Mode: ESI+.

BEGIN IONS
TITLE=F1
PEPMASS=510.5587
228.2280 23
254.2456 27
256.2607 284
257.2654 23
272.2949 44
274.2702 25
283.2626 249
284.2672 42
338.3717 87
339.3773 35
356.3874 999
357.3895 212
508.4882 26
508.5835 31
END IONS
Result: Best ion formula, uncertain: C34H72NO+. A better scan would help confirm this. RT 10.9 min.

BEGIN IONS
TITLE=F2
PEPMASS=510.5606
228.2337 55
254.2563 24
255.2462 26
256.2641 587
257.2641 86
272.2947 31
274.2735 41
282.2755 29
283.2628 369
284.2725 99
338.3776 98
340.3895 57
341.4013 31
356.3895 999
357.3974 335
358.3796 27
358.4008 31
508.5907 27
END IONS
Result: Best ion formula, uncertain: C34H72NO+. RT 10.9 min.
Peak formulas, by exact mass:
- 228.2337 C14H30NO+
- 256.2641 C16H34NO+
- 338.3776 C23H48N+
- 356.3895 C23H50NO+

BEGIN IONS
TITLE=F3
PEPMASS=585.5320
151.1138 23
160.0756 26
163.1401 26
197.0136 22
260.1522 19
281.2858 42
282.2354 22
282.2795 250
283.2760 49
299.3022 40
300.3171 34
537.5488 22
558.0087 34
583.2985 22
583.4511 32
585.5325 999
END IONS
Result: Candidate ion formulas, none certain: C38H69N2O2+ (score 0.10, explains 48%). RT 10.9 min.

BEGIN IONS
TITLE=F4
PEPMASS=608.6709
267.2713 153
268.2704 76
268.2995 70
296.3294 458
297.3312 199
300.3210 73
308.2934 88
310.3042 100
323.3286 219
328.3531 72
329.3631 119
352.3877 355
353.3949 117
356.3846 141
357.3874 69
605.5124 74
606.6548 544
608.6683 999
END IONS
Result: Best ion formula, uncertain: C41H86NO+. RT 11.0 min.

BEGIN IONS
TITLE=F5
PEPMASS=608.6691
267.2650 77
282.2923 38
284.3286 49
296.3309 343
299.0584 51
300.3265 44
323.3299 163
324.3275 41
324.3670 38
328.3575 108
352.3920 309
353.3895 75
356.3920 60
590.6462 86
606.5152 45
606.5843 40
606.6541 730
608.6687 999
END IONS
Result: Best ion formula, uncertain: C41H86NO+. RT 11.1 min.

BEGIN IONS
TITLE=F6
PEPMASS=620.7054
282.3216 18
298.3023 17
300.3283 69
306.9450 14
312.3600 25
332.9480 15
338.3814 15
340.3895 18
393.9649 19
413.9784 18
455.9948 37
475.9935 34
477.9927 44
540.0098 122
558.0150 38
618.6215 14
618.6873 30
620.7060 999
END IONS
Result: Best ion formula, uncertain: C43H90N+. RT 11.1 min.

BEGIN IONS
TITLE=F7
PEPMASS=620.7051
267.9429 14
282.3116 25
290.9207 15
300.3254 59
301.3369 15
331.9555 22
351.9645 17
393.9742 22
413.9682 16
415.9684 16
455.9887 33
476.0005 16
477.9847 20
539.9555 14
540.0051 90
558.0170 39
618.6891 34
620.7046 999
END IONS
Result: Likely inorganic or metal-containing ion. A better scan would help confirm this. RT 11.1 min.

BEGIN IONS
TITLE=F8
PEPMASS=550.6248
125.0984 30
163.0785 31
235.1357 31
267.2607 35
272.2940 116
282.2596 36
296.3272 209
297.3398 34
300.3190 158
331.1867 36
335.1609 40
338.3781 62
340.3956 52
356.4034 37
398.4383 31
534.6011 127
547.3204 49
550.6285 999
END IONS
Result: Best ion formula, uncertain: C38H80N+. A better scan would help confirm this. RT 11.3 min.

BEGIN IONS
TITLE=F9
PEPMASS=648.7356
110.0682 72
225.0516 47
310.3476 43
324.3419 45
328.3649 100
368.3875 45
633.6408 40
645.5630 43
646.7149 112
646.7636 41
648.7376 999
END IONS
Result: Best ion formula, uncertain: C45H94N+. RT 11.3 min.

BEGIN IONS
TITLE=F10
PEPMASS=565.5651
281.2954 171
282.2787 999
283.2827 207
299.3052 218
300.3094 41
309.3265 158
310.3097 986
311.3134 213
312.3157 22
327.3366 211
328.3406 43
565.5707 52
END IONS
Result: [M+H]+ of C36H72N2O2; probably N-[2-(hexadecanoylamino)ethyl]octadecanamide, CCCCCCCCCCCCCCCCCC(=O)NCCNC(=O)CCCCCCCCCCCCCCC or a near isomer. Likely class: Fatty Acyls. RT 11.4 min.
Peak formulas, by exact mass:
- 281.2954 C18H37N2+
- 282.2787 C18H36NO+
- 299.3052 C18H39N2O+
- 309.3265 C20H41N2+
- 310.3097 C20H40NO+
- 327.3366 C20H43N2O+
- 565.5707 C36H73N2O2+ (precursor)
Chance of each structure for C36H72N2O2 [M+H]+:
- N-[2-(hexadecanoylamino)ethyl]octadecanamide, CCCCCCCCCCCCCCCCCC(=O)NCCNC(=O)CCCCCCCCCCCCCCC 73%
- something else 27%

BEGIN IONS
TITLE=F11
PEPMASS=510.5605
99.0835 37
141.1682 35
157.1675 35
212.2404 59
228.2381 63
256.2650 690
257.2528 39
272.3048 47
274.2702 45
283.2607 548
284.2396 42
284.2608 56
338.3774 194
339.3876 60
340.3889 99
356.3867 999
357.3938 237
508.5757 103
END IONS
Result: Best ion formula, uncertain: C34H72NO+. A better scan would help confirm this. RT 11.4 min.

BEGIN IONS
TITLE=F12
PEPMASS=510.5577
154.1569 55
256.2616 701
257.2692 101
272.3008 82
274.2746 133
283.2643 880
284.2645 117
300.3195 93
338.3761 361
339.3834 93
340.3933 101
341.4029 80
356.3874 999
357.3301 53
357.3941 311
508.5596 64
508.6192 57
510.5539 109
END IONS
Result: Best ion formula, uncertain: C34H72NO+. A better scan would help confirm this. RT 11.4 min.

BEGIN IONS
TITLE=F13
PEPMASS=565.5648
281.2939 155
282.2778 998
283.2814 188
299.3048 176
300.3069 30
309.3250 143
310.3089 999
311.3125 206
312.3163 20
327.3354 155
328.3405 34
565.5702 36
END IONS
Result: Best ion formula, uncertain: C36H73N2O2+. This spectrum alone may not be enough to confirm it. RT 11.4 min.

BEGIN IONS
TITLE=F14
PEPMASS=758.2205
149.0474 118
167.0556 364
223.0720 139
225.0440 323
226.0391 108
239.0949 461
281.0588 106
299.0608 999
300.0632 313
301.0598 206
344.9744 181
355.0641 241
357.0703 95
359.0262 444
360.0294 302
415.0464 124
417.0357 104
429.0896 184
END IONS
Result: Likely siloxane background ion. A better scan would help confirm this. RT 11.5 min.

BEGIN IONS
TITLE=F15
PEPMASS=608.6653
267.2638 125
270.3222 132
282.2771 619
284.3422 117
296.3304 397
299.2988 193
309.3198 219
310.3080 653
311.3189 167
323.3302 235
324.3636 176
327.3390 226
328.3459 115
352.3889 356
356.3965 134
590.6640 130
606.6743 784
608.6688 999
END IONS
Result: Best ion formula, uncertain: C41H86NO+. A better scan would help confirm this. RT 11.6 min.

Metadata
Acquired on: maXis
Run type: blank
Method: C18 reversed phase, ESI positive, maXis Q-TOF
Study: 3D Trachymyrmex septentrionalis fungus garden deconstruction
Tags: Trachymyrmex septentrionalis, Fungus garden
